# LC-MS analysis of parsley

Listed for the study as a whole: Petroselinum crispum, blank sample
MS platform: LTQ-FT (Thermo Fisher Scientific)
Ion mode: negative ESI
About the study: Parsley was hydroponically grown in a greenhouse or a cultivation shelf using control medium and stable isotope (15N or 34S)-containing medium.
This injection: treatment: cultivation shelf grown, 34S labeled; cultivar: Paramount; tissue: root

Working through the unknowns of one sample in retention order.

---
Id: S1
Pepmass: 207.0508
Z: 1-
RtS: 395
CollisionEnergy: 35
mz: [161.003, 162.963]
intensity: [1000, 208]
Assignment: Ion formula C7H11O7-; adduct and structure open. This scan alone may not settle the call. Much of the strong signal is not assigned to this ion. The spectrum may be mixed.

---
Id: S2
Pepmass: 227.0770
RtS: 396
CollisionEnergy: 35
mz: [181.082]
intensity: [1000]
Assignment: Best ion formula, uncertain: C7H15O8-. This ion alone may not settle the call. Much of the strong signal is not assigned to this ion.

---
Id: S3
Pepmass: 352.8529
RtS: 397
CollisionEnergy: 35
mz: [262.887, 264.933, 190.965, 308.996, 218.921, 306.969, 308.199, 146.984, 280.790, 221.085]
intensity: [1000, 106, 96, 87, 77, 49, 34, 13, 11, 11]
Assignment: Likely inorganic or metal-containing ion. This scan alone may not settle the call.

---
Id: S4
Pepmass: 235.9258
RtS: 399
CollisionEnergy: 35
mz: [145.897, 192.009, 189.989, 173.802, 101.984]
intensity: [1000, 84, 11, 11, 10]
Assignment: Likely inorganic or metal-containing ion.

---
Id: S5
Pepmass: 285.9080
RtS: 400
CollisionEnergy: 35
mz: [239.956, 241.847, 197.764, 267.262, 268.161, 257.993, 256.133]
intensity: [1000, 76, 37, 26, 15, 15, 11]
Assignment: Likely inorganic or metal-containing ion.

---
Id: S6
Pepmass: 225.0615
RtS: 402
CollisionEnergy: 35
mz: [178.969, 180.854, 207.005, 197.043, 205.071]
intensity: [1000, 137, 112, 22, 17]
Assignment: Best ion formula, uncertain: C7H13O8-. This scan alone may not settle the call. Much of the strong signal is not assigned to this ion.

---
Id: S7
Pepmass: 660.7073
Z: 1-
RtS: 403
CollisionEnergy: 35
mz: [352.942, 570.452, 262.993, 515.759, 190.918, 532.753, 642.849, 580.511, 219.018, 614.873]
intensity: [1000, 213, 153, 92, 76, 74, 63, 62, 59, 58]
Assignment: Likely inorganic or metal-containing ion.

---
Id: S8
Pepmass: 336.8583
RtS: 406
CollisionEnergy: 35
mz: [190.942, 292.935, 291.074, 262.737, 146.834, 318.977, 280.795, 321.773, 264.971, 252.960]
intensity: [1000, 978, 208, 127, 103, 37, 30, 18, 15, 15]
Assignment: Likely inorganic or metal-containing ion.

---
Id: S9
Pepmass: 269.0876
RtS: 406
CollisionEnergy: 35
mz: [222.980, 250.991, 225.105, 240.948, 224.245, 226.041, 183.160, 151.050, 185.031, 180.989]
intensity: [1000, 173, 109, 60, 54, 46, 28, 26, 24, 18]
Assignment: Best ion formula, uncertain: C9H17O9-. This ion alone may not settle the call. Much of the strong signal is not assigned to this ion.

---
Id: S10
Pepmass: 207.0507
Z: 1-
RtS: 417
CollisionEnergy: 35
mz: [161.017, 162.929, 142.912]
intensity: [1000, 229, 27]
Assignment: Ion formula C7H11O7-; adduct and structure open. This scan alone may not settle the call. Much of the strong signal is not assigned to this ion. The spectrum may be mixed.

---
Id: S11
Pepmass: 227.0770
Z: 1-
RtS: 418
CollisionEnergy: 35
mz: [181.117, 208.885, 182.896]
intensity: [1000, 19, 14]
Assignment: Best ion formula, uncertain: C7H15O8-. This scan alone may not settle the call. Much of the strong signal is not assigned to this ion.

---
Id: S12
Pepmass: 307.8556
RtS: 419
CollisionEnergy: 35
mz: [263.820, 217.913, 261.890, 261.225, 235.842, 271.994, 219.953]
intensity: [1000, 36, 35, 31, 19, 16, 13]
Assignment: Best ion formula, uncertain: C7H4Br2NO3-. This scan alone may not settle the call. Much of the strong signal is not assigned to this ion.

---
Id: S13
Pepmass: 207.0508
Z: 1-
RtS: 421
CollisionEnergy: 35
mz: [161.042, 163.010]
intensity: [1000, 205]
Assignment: Ion formula C7H11O7-; adduct and structure open. The spectrum may be mixed.

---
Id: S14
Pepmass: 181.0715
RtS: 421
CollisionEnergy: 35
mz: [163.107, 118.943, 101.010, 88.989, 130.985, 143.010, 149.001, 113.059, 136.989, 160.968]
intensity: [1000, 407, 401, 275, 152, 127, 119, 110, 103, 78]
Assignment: Ion formula C6H13O6-; adduct and structure open. This scan alone may not settle the call. Much of the strong signal is not assigned to this ion.

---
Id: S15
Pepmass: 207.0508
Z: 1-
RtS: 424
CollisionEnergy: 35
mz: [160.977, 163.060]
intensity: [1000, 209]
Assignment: Ion formula C7H11O7-; adduct and structure open. This scan alone may not settle the call. Much of the strong signal is not assigned to this ion. The spectrum may be mixed.
